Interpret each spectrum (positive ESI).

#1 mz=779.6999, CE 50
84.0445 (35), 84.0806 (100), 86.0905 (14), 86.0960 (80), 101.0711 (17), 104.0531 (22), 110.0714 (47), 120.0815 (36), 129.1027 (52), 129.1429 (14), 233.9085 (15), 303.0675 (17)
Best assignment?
By mass alone: 110.0714 C5H8N3+, 101.0711 C4H9N2O+, 86.0960 C5H12N+, 84.0806 C5H10N+, 84.0445 C4H6NO+. The spectrum may be mixed. Retention time: 16.9 min.

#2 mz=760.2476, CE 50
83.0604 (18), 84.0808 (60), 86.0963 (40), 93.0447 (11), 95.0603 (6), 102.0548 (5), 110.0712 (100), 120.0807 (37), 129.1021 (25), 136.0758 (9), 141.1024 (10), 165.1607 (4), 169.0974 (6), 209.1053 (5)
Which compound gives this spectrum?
By mass alone: 141.1024 C7H13N2O+, 129.1021 C6H13N2O+, 120.0807 C8H10N+, 110.0712 C5H8N3+, 93.0447 C5H5N2+, 86.0963 C5H12N+, 84.0808 C5H10N+, 83.0604 C4H7N2+. The spectrum may be mixed. Retention time: 17.0 min.

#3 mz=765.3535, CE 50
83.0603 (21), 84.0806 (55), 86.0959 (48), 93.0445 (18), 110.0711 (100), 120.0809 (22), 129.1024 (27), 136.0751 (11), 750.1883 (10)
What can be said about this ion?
By mass alone: 136.0751 C8H10NO+, 129.1024 C6H13N2O+, 120.0809 C8H10N+, 110.0711 C5H8N3+, 93.0445 C5H5N2+, 86.0959 C5H12N+, 84.0806 C5H10N+, 83.0603 C4H7N2+. The spectrum may be mixed. Retention time: 16.9 min.

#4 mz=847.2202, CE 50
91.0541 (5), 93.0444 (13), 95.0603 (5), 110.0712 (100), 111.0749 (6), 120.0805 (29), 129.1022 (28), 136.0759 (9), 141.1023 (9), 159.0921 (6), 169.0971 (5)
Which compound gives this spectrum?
By mass alone: 169.0971 C8H13N2O2+, 141.1023 C7H13N2O+, 136.0759 C8H10NO+, 129.1022 C6H13N2O+, 120.0805 C8H10N+, 110.0712 C5H8N3+, 95.0603 C5H7N2+, 93.0444 C5H5N2+. The spectrum may be mixed. Retention time: 16.9 min.

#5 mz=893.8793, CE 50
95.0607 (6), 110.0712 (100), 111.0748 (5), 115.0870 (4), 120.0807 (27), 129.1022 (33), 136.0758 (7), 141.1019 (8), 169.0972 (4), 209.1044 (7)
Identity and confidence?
By mass alone: 141.1019 C7H13N2O+, 136.0758 C8H10NO+, 129.1022 C6H13N2O+, 120.0807 C8H10N+, 110.0712 C5H8N3+, 95.0607 C5H7N2+. The spectrum may be mixed. Retention time: 17.1 min.

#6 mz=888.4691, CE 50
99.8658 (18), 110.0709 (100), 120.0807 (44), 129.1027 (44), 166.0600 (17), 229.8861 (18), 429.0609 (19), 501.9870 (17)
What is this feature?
[M+H]+ of C47H58N12O6; probably Examorelin, Cc1[nH]c2ccccc2c1CC(NC(=O)C(N)Cc1cnc[nH]1)C(=O)NC(C)C(=O)NC(Cc1c[nH]c2ccccc12)C(=O)NC(Cc1ccccc1)C(=O)NC(CCCCN)C(N)=O or a near isomer. The selected precursor is its M+1 isotope peak. Confidence 0.71. The spectrum may be mixed. Retention time: 17.2 min.

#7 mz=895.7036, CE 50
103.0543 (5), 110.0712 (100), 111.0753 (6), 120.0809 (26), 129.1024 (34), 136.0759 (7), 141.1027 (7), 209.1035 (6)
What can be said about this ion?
By mass alone: 136.0759 C8H10NO+, 129.1024 C6H13N2O+, 120.0809 C8H10N+, 110.0712 C5H8N3+. The spectrum may be mixed. Retention time: 16.8 min.

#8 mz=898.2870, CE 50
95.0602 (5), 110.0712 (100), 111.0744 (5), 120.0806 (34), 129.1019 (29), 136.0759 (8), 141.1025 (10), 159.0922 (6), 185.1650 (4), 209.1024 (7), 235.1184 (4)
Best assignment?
By mass alone: 141.1025 C7H13N2O+, 136.0759 C8H10NO+, 129.1019 C6H13N2O+, 120.0806 C8H10N+, 110.0712 C5H8N3+, 95.0602 C5H7N2+. Retention time: 16.9 min.

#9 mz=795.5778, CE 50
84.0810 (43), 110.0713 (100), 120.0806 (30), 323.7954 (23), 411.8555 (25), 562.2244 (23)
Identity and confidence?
By mass alone: 120.0806 C8H10N+, 110.0713 C5H8N3+, 84.0810 C5H10N+. Retention time: 17.1 min.

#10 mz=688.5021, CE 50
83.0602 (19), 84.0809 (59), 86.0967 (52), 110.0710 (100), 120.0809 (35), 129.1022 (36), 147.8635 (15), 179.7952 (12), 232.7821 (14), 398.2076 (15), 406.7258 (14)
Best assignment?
By mass alone: 129.1022 C6H13N2O+, 120.0809 C8H10N+, 110.0710 C5H8N3+, 86.0967 C5H12N+, 84.0809 C5H10N+, 83.0602 C4H7N2+. The spectrum may be mixed. Retention time: 17.0 min.

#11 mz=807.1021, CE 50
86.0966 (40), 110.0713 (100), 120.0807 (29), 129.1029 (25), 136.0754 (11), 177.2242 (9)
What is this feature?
By mass alone: 136.0754 C8H10NO+, 120.0807 C8H10N+, 110.0713 C5H8N3+, 86.0966 C5H12N+. The spectrum may be mixed. Retention time: 16.9 min.

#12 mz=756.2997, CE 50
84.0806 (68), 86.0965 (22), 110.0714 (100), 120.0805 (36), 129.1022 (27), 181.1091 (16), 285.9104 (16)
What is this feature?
By mass alone: 129.1022 C6H13N2O+, 120.0805 C8H10N+, 110.0714 C5H8N3+, 86.0965 C5H12N+, 84.0806 C5H10N+. The spectrum may be mixed. Retention time: 17.2 min.

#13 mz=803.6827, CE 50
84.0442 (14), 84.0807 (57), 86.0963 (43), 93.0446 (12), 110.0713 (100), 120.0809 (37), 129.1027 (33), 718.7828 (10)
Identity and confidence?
By mass alone: 120.0809 C8H10N+, 110.0713 C5H8N3+, 93.0446 C5H5N2+, 86.0963 C5H12N+, 84.0807 C5H10N+, 84.0442 C4H6NO+. Retention time: 17.1 min.

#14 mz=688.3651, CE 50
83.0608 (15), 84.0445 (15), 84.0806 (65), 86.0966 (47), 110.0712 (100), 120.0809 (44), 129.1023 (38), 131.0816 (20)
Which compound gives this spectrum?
By mass alone: 131.0816 C5H11N2O2+, 129.1023 C6H13N2O+, 120.0809 C8H10N+, 110.0712 C5H8N3+, 86.0966 C5H12N+, 84.0806 C5H10N+, 84.0445 C4H6NO+, 83.0608 C4H7N2+. The spectrum may be mixed. Retention time: 17.1 min.

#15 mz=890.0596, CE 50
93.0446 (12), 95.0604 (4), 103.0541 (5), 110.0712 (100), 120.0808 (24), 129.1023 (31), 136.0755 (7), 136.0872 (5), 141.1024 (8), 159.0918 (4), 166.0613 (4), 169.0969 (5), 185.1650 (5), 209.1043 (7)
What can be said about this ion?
By mass alone: 141.1024 C7H13N2O+, 136.0755 C8H10NO+, 129.1023 C6H13N2O+, 120.0808 C8H10N+, 110.0712 C5H8N3+, 103.0541 C8H7+, 93.0446 C5H5N2+. The spectrum may be mixed. Retention time: 17.1 min.

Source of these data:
Source: Homo sapiens (uninfected)
Acquired on: Thermo Orbitrap Exploris 240
Time: 8 h
Health: uninfected
Material: red blood cells
Treatment: vehicle (DMSO)
Sample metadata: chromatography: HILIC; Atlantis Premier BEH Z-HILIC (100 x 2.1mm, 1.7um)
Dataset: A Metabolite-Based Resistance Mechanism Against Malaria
